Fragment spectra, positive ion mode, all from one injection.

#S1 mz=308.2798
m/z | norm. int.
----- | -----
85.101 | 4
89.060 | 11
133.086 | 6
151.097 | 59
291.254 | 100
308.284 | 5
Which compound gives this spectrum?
Tentative composition C16H38NO4+. (p = 0.69). Eluted at 8.6 min.
Peaks: m/z 291.254 C16H35O4+ loss of NH3; m/z 151.097 C6H15O4+; m/z 85.101 C6H13+
Ranked candidates for C16H34O4 [M+NH4]+: 2-[2-(2-decoxyethoxy)ethoxy]ethanol, CCCCCCCCCCOCCOCCOCCO 20%; 2-[2-[2-(3-methylnonoxy)ethoxy]ethoxy]ethanol, CCCCCCC(C)CCOCCOCCOCCO 4%; 2-[2-[2-(8-methylnonoxy)ethoxy]ethoxy]ethanol, CC(C)CCCCCCCOCCOCCOCCO 4%; 2-[2-[2-(2-methylnonoxy)ethoxy]ethoxy]ethanol, CCCCCCCC(C)COCCOCCOCCO 3%; other 69%

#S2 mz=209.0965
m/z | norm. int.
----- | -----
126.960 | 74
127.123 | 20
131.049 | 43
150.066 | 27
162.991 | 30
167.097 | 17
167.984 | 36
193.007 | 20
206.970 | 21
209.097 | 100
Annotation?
Tentative composition C15H13O+. Eluted at 8.6 min.

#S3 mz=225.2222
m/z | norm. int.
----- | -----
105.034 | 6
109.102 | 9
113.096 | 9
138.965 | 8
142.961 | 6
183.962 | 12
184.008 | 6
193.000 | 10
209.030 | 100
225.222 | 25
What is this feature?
Tentative composition C15H29O+. Possibly formed in the source. Much of the strong signal is not assigned to this ion. Eluted at 8.6 min.

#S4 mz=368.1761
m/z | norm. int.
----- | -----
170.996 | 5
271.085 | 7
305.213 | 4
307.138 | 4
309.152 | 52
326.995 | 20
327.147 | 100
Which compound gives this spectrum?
Ranked ion formulas (unconfirmed): C24H22N3O+ (score 0.27, explains 46%). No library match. Eluted at 8.6 min.

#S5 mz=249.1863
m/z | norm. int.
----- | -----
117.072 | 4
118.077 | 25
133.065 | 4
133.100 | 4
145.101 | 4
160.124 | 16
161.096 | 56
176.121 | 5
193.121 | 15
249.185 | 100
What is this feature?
Ion C16H25O2+, likely [M+H]+ of C16H24O2; structure open. (p = 0.73). Eluted at 8.7 min.
Peaks: m/z 249.185 C16H25O2+ precursor; m/z 193.121 C12H17O2+ loss of C4H8; m/z 161.096 C11H13O+ loss of C5H12O; m/z 160.124 C12H16+•; m/z 145.101 C11H13+; m/z 133.100 C10H13+; m/z 133.065 C9H9O+; m/z 118.077 C9H10+•

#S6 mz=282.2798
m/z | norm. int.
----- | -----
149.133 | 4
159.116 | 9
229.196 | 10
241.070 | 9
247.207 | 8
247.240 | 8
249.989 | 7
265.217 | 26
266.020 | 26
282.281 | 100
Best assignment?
Tentative composition C18H36NO+. Eluted at 8.7 min.

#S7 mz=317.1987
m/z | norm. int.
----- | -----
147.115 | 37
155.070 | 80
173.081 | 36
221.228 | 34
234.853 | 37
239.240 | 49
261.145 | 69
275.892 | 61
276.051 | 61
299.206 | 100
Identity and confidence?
Formula: undetermined. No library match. Eluted at 8.7 min.

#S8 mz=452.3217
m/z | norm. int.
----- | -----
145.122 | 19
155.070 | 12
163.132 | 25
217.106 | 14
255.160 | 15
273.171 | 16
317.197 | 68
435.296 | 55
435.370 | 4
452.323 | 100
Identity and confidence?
The ion is C22H46NO8+. (p = 0.98). Eluted at 8.7 min.
Peaks: m/z 452.323 C22H46NO8+ precursor; m/z 435.296 C22H43O8+ loss of NH3; m/z 217.106 C10H17O5+; m/z 163.132 C8H19O3+; m/z 155.070 C8H11O3+; m/z 145.122 C8H17O2+

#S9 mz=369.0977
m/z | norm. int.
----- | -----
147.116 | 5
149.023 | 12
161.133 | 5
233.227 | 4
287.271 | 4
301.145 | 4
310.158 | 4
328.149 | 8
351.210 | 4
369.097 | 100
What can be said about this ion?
Fragments with one fitting formula: 161.133 C12H17+. Formula: undetermined. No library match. Eluted at 8.8 min.

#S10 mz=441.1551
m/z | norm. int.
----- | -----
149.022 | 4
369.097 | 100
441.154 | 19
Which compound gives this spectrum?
Ranked ion formulas (unconfirmed): C24H25O8+ (score 0.37, explains 86%). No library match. Eluted at 8.8 min.

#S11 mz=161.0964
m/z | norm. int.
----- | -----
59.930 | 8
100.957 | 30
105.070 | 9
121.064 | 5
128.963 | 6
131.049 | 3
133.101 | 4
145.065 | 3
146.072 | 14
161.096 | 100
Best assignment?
The ion is C11H13O+. Eluted at 8.8 min.

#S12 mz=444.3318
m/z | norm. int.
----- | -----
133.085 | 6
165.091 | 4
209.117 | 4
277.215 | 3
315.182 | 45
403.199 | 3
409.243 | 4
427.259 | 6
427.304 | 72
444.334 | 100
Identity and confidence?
[M+NH4]+ of C24H42O6, probably CC(C)(C)CC(C)(C)c1ccc(OCCOCCOCCOCCOCCO)cc1. (p = 0.76). Eluted at 8.9 min.
Peaks: m/z 444.334 C24H46NO6+ precursor; m/z 427.304 C24H43O6+ loss of NH3; m/z 315.182 C16H27O6+ (piece *c1ccc(OCCOCCOCCOCCOCCO)cc1); m/z 209.117 C12H17O3+; m/z 165.091 C10H13O2+
Ranked candidates for C24H42O6 [M+NH4]+: CC(C)(C)CC(C)(C)c1ccc(OCCOCCOCCOCCOCCO)cc1 76%; other 24%

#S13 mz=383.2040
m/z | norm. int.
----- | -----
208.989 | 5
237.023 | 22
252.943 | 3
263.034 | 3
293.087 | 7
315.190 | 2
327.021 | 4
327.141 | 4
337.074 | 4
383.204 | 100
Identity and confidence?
Tentative composition C18H32NaO7+. This scan alone may not settle the call. Eluted at 9.0 min.

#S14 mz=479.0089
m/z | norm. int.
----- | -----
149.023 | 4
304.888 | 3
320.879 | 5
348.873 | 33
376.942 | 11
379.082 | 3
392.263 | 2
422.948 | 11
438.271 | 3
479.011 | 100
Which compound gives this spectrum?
Reads as inorganic or metal-containing ion. (p = 0.80). Eluted at 9.0 min.

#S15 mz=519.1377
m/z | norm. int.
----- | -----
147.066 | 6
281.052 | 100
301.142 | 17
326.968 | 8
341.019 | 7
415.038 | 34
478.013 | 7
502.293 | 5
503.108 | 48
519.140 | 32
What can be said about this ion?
Reads as siloxane background ion. (p = 0.95). Eluted at 9.0 min.

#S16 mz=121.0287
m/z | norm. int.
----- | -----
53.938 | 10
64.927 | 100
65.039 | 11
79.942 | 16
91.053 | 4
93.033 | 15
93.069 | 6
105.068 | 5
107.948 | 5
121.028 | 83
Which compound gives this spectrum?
Tentative composition C7H5O2+. This spectrum alone may not be enough to confirm it. Eluted at 9.0 min.

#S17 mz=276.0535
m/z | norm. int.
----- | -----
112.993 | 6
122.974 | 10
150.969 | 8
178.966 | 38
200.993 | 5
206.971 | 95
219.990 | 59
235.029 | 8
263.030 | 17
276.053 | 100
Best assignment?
Reads as iron adduct ion (FeC9H18NO5+). (p = 0.50). Eluted at 9.0 min.

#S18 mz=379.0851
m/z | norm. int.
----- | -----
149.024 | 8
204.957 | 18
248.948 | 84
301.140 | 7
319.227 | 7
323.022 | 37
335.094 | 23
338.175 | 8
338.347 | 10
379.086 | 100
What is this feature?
Neutral losses: CO2 to 335.094, C4H8 to 323.022. Formula: undetermined. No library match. Eluted at 9.0 min.

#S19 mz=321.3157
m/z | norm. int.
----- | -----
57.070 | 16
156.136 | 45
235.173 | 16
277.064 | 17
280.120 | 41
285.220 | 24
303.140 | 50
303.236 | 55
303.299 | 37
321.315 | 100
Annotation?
Fragments with one fitting formula: 57.070 C4H9+. Formula: undetermined. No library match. Eluted at 9.0 min.

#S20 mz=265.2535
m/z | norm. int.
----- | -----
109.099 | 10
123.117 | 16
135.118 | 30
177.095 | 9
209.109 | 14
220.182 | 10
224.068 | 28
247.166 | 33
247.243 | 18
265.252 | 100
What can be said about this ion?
The ion is C18H33O+. Eluted at 9.1 min.

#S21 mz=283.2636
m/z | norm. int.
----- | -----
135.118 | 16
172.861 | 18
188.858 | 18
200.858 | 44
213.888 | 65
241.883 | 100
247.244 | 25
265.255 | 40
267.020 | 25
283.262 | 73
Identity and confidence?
Tentative composition C18H35O2+. Eluted at 9.1 min.

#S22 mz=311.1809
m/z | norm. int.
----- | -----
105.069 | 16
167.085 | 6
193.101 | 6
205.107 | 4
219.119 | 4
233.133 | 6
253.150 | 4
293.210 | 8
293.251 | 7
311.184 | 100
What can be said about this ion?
Neutral losses: C6H6 to 233.133. Fragments with one fitting formula: 105.069 C8H9+. Formula: undetermined. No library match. Eluted at 9.1 min.

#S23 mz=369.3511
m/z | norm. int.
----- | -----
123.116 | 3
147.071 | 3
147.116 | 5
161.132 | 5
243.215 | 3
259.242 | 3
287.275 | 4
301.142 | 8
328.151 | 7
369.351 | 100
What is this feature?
The ion is C27H45+. Eluted at 9.1 min.

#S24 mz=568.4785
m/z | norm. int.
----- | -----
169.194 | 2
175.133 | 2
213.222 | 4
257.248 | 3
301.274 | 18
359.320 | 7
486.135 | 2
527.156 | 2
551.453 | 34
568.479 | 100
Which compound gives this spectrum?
Neutral losses: NH3 to 551.453. Fragments with one fitting formula: 169.194 C12H25+. Formula: undetermined. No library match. Eluted at 9.1 min.

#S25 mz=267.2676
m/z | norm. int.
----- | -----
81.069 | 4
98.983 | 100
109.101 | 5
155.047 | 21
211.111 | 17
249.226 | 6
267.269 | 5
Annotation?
Tentative composition C18H35O+. Possibly formed in the source. Much of the strong signal is not assigned to this ion. Eluted at 9.1 min.

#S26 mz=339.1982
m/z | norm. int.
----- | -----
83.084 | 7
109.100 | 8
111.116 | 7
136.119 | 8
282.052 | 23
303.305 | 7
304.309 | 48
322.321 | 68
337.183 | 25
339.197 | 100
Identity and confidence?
Neutral losses: C8H13NO5 to 136.119. Fragments with one fitting formula: 111.116 C8H15+. Formula: undetermined. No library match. Eluted at 9.1 min.

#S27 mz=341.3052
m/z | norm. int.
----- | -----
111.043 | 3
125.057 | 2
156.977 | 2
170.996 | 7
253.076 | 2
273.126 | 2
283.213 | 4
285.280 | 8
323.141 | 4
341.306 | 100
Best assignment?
Tentative composition C21H41O3+. Eluted at 9.1 min.

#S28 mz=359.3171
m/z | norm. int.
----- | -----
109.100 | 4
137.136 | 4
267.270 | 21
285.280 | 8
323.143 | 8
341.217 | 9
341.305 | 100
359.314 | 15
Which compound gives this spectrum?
Probably MG 18:0, C21H42O4, as [M+H]+. (p = 0.74). Eluted at 9.1 min.
Peaks: m/z 359.314 C21H43O4+ precursor; m/z 341.305 C21H41O3+ loss of H2O; m/z 285.280 C18H37O2+ loss of C3H6O2; m/z 267.270 C18H35O+ loss of C3H8O3; m/z 109.100 C8H13+

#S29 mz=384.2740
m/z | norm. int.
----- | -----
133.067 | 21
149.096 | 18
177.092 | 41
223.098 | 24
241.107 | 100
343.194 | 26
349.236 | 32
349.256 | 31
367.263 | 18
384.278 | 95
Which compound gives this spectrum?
Tentative composition C21H38NO5+. (p = 0.78). Eluted at 9.1 min.
Peaks: m/z 384.278 C21H38NO5+ precursor; m/z 349.236 C21H33O4+ loss of H2O + NH3; m/z 241.107 C12H17O5+; m/z 177.092 C11H13O2+; m/z 149.096 C10H13O+

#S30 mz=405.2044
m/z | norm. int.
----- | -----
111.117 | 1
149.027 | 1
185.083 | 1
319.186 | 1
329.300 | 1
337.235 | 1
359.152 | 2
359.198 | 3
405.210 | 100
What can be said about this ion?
Neutral losses: CH2O2 to 359.198. Fragments with one fitting formula: 111.117 C8H15+. Ranked ion formulas (unconfirmed): C18H33N2O6S+ (score 0.34, explains 90%). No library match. Eluted at 9.1 min.

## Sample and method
Sample origin: Escherichia coli
MS platform: TripleTOF 6600
Time: 24 h (stationary phase)
Strain: W3110
Title: Multi-omics of E coli W3110 microbeMASST submission
Accession: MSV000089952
